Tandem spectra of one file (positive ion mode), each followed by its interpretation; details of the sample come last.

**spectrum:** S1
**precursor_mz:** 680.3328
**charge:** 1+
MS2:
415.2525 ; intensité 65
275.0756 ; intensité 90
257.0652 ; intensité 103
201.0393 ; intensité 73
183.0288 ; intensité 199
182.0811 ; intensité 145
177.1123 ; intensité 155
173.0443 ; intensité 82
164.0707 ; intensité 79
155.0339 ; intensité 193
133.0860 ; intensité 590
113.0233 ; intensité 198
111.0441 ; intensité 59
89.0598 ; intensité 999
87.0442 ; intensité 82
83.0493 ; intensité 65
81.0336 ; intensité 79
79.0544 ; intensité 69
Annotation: Formula candidates: C27H54NO18+ 0.55. If right, neutral C27H50O18, [M+NH4]+. Assuming C27H54NO18+: main product ions: 415.2525 C18H39O10+, 275.0756 C11H15O8+, 257.0652 C11H13O7+, 201.0393 C8H9O6+, 183.0288 C8H7O5+, 182.0811 C9H12NO3+, 177.1123 C8H17O4+, 173.0443 C7H9O5+, 164.0707 C9H10NO2+, 155.0339 C7H7O4+, 113.0233 C5H5O3+, 111.0441 C6H7O2+, 89.0598 C4H9O2+, 87.0442 C4H7O2+, 83.0493 C5H7O+, 81.0336 C5H5O+, 79.0544 C6H7+. tR 2.8 min.

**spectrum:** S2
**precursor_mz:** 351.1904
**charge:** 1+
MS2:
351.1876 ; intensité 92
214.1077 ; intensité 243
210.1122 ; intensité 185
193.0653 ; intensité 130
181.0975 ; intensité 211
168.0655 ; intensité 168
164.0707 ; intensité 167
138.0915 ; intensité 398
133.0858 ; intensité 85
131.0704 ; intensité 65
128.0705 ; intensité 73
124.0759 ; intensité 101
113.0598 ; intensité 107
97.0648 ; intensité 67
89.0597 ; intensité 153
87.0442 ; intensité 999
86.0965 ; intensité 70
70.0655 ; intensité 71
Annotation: Formula candidates: C18H27N2O5+ 0.49. Fragments with one fitting formula: 138.0915 C8H12NO+, 131.0704 C6H11O3+, 124.0759 C7H10NO+, 113.0598 C6H9O2+, 97.0648 C6H9O+, 89.0597 C4H9O2+, 87.0442 C4H7O2+, 86.0965 C5H12N+, 70.0655 C4H8N+. tR 2.8 min.

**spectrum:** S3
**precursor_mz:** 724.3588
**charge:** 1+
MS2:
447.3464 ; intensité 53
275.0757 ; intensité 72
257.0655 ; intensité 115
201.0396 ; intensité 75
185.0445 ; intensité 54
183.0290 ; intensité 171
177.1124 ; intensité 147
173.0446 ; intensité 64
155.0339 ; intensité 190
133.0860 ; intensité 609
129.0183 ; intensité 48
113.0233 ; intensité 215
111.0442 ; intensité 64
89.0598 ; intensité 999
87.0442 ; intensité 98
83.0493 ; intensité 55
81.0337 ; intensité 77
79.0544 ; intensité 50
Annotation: Formula candidates: C29H58NO19+ 0.60; C33H60NO12P2+ 0.11. If right, neutral C29H54O19, [M+NH4]+. Assuming C29H58NO19+: fragments: 447.3464 C28H47O4+, 275.0757 C11H15O8+, 257.0655 C11H13O7+, 201.0396 C8H9O6+, 185.0445 C8H9O5+, 183.0290 C8H7O5+, 177.1124 C8H17O4+, 173.0446 C7H9O5+, 155.0339 C7H7O4+, 129.0183 C5H5O4+, 113.0233 C5H5O3+, 111.0442 C6H7O2+, 89.0598 C4H9O2+, 87.0442 C4H7O2+, 83.0493 C5H7O+, 81.0337 C5H5O+, 79.0544 C6H7+. tR 2.9 min.

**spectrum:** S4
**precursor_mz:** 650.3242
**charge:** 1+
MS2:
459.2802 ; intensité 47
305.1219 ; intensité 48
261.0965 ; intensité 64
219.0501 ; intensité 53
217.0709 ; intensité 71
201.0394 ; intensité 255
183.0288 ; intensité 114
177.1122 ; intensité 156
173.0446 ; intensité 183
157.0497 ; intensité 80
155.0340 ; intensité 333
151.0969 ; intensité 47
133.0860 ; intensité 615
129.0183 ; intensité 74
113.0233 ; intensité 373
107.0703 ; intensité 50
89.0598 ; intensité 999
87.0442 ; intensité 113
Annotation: C27H48N5O13+; most likely C27H47N5O13 as [M+H]+. No structure assigned. Likely class: Carboxylic acids and derivatives. This scan alone may not settle the call. Confidence 0.83. tR 2.9 min.
Assigned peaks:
- m/z 261.0965 C11H17O7+
- m/z 201.0394 C8H9O6+
- m/z 183.0288 C8H7O5+
- m/z 177.1122 C8H17O4+
- m/z 173.0446 C7H9O5+
- m/z 157.0497 C7H9O4+
- m/z 155.0340 C7H7O4+
- m/z 129.0183 C5H5O4+
- m/z 113.0233 C5H5O3+
- m/z 107.0703 C4H11O3+
- m/z 89.0598 C4H9O2+
- m/z 87.0442 C4H7O2+

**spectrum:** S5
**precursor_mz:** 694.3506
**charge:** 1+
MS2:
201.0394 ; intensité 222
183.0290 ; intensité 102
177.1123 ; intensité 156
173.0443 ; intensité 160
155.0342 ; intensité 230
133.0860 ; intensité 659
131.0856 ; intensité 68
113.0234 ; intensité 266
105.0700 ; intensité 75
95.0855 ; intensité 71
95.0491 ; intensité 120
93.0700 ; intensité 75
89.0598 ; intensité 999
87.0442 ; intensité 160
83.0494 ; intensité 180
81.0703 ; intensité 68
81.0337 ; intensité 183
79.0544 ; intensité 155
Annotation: Formula candidates: C28H56NO18+ 0.14. Fragments with one fitting formula: 155.0342 C7H7O4+, 131.0856 C10H11+, 113.0234 C5H5O3+, 105.0700 C8H9+, 95.0855 C7H11+, 95.0491 C6H7O+, 93.0700 C7H9+, 89.0598 C4H9O2+, 87.0442 C4H7O2+, 83.0494 C5H7O+, 81.0703 C6H9+, 81.0337 C5H5O+, 79.0544 C6H7+. tR 3.0 min.

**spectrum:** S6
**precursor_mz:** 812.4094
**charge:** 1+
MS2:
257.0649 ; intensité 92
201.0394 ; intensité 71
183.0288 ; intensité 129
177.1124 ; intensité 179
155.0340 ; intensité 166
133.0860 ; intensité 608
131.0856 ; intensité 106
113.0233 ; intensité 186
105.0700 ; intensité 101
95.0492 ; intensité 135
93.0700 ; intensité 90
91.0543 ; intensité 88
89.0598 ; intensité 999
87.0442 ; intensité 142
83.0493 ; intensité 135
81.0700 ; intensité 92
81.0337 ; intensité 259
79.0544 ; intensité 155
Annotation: Fragments with one fitting formula: 131.0856 C10H11+, 113.0233 C5H5O3+, 105.0700 C8H9+, 95.0492 C6H7O+, 93.0700 C7H9+, 91.0543 C7H7+, 89.0598 C4H9O2+, 87.0442 C4H7O2+, 83.0493 C5H7O+, 81.0700 C6H9+, 81.0337 C5H5O+, 79.0544 C6H7+. tR 3.0 min.

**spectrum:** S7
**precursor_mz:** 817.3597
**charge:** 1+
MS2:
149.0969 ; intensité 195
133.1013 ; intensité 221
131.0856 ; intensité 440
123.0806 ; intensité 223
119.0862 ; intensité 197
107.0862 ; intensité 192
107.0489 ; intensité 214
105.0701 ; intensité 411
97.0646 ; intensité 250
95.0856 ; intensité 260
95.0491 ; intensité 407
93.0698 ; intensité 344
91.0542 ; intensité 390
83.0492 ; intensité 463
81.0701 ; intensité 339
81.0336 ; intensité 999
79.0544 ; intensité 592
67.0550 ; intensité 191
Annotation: Fragments with one fitting formula: 149.0969 C10H13O+, 131.0856 C10H11+, 123.0806 C8H11O+, 119.0862 C9H11+, 107.0862 C8H11+, 105.0701 C8H9+, 95.0856 C7H11+, 95.0491 C6H7O+, 93.0698 C7H9+, 91.0542 C7H7+, 83.0492 C5H7O+, 81.0701 C6H9+, 81.0336 C5H5O+, 79.0544 C6H7+, 67.0550 C5H7+. tR 3.0 min.

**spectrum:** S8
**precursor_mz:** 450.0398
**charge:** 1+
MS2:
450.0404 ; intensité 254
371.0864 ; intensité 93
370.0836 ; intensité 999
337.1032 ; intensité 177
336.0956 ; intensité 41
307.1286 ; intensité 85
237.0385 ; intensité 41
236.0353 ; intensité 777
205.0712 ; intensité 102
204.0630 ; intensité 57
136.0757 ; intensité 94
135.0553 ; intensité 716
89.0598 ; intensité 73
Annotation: [M+H]+ of C16H14F3N3O5S2; a weak lead is Cc1c(OCC(F)(F)F)ccnc1CSc1nc2ccc(OS(=O)(=O)O)cc2[nH]1 or something close to it. Likely class: Benzimidazoles. Confidence 0.52. tR 3.2 min.
Possible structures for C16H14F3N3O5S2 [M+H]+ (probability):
- Cc1c(OCC(F)(F)F)ccnc1CSc1nc2ccc(OS(=O)(=O)O)cc2[nH]1 (39%)
- Cc1c(OCC(F)(F)F)ccnc1CSc1nc2c(OS(=O)(=O)O)cccc2[nH]1 (29%)
- not listed (32%)
Assigned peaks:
- m/z 450.0404 C16H15F3N3O5S2+ precursor
- m/z 370.0836 C16H15F3N3O2S+ (loss of SO3)
- m/z 337.1032 C16H14F3N3O2+•
- m/z 336.0956 C16H13F3N3O2+
- m/z 136.0757 C8H10NO+
- m/z 135.0553 C7H7N2O+
- m/z 89.0598 C4H9O2+

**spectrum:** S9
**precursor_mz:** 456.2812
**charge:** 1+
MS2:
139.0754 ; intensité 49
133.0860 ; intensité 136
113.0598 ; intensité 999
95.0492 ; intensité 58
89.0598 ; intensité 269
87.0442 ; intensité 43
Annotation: Tentatively C=C(C)C(=O)OCCOCCOCCOCCOCCOCCOCCOCCO (C20H38O10, [M+NH4]+). Confidence 0.64. tR 3.2 min.
Possible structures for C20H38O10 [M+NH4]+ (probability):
- C=C(C)C(=O)OCCOCCOCCOCCOCCOCCOCCOCCO (64%)
- C#COCCOCCOCCOCCOCCOCCOCCOCCOCCO (4%)
- not listed (32%)
Assigned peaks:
- m/z 139.0754 C8H11O2+
- m/z 113.0598 C6H9O2+
- m/z 95.0492 C6H7O+
- m/z 89.0598 C4H9O2+
- m/z 87.0442 C4H7O2+

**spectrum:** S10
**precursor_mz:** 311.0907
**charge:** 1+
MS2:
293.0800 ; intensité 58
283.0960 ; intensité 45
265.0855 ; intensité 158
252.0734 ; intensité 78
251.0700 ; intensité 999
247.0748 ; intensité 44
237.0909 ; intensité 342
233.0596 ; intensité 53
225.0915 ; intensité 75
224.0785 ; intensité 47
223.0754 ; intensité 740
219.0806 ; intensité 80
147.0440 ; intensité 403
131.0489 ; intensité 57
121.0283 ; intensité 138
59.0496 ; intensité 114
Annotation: C18H15O5+; most likely C18H14O5 as [M+H]+. No structure assigned. Confidence 0.84. tR 3.3 min.
Assigned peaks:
- m/z 293.0800 C18H13O4+ (loss of H2O)
- m/z 283.0960 C17H15O4+ (loss of CO)
- m/z 265.0855 C17H13O3+ (loss of CH2O2)
- m/z 251.0700 C16H11O3+ (loss of C2H4O2)
- m/z 247.0748 C17H11O2+ (loss of CH2O2 + H2O)
- m/z 237.0909 C16H13O2+ (loss of C2H2O3)
- m/z 233.0596 C16H9O2+ (loss of C2H6O3)
- m/z 225.0915 C15H13O2+ (loss of C3H2O3)
- m/z 223.0754 C15H11O2+ (loss of C3H4O3)
- m/z 219.0806 C16H11O+ (loss of C2H4O4)
- m/z 147.0440 C9H7O2+
- m/z 131.0489 C9H7O+
- m/z 121.0283 C7H5O2+
- m/z 59.0496 C3H7O+

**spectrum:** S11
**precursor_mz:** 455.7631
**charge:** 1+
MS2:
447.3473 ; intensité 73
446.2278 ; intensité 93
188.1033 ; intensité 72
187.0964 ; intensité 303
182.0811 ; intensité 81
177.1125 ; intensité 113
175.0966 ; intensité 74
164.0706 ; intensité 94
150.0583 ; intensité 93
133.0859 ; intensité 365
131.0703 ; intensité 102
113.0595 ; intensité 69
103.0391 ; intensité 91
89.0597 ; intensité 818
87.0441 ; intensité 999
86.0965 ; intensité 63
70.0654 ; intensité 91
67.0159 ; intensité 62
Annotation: Fragments with one fitting formula: 131.0703 C6H11O3+, 103.0391 C4H7O3+, 89.0597 C4H9O2+, 87.0441 C4H7O2+, 86.0965 C5H12N+, 70.0654 C4H8N+. tR 3.3 min.

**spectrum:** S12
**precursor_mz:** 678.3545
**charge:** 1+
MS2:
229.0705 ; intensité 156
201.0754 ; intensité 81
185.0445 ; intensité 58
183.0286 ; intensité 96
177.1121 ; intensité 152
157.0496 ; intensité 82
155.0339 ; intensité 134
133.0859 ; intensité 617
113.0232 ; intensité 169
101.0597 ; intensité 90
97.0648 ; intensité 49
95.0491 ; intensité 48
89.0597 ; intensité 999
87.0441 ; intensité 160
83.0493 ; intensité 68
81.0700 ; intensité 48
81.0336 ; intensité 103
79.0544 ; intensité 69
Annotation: Formula candidates: C28H56NO17+ 0.45. Fragments with one fitting formula: 113.0232 C5H5O3+, 101.0597 C5H9O2+, 89.0597 C4H9O2+, 87.0441 C4H7O2+, 83.0493 C5H7O+, 81.0336 C5H5O+, 79.0544 C6H7+. tR 3.4 min.

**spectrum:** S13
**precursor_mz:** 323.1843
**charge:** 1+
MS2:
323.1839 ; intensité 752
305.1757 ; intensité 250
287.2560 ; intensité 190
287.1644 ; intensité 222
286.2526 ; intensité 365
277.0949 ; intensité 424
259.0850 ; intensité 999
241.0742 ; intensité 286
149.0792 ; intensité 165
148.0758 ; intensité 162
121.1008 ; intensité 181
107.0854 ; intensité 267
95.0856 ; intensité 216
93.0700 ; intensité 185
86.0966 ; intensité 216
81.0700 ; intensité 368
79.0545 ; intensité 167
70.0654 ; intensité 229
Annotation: Precursor loses 2 H2O to 287.1644. Fragments with one fitting formula: 121.1008 C9H13+, 107.0854 C8H11+, 95.0856 C7H11+, 93.0700 C7H9+, 86.0966 C5H12N+, 81.0700 C6H9+, 79.0545 C6H7+, 70.0654 C4H8N+. tR 3.6 min.

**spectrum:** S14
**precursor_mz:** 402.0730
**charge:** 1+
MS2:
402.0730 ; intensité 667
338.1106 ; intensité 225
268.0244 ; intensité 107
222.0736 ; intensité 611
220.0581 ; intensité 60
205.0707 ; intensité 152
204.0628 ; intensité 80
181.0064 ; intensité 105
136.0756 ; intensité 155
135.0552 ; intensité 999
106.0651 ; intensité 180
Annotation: [M+H]+ of C16H14F3N3O4S, probably Cc1c(OCC(F)(F)F)ccnc1CS(=O)(=O)c1nc2ccc(O)cc2[nH]1. Likely class: Benzimidazoles. Confidence 0.71. tR 3.6 min.
Possible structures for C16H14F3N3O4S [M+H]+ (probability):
- Cc1c(OCC(F)(F)F)ccnc1CS(=O)(=O)c1nc2ccc(O)cc2[nH]1 (71%)
- Cc1c(OCC(F)(F)F)cc[n+]([O-])c1CS(=O)(=O)c1nc2ccccc2[nH]1 (4%)
- not listed (25%)
Assigned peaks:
- m/z 402.0730 C16H15F3N3O4S+ precursor
- m/z 338.1106 C16H15F3N3O2+ (loss of O2S)
- m/z 136.0756 C8H10NO+
- m/z 135.0552 C7H7N2O+ (piece *c1nc2ccc(O)cc2[nH]1)
- m/z 106.0651 C7H8N+

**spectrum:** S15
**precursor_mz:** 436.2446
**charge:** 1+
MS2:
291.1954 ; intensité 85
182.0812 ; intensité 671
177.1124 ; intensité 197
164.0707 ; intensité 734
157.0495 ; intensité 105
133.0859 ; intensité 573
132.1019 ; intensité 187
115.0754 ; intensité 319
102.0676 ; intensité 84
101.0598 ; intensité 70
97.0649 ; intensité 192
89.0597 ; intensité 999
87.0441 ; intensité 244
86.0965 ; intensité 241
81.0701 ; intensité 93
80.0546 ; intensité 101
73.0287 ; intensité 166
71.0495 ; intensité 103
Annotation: Formula candidates: C20H39NO7P+ 0.25; C22H34N3O6+ 0.12. Fragments with one fitting formula: 132.1019 C6H14NO2+, 115.0754 C6H11O2+, 101.0598 C5H9O2+, 97.0649 C6H9O+, 89.0597 C4H9O2+, 87.0441 C4H7O2+, 86.0965 C5H12N+, 81.0701 C6H9+, 73.0287 C3H5O2+, 71.0495 C4H7O+. tR 3.6 min.

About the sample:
Sample origin: Homo sapiens
Acquired on: Q Exactive
Study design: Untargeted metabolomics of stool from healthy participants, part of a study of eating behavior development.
Material: stool
Method: C18 RP-UHPLC, Q Exactive, positive mode
Clinical group: healthy
Extract: ethanol-water (9:1)
Study: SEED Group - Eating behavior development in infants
Keywords: Metabolomics
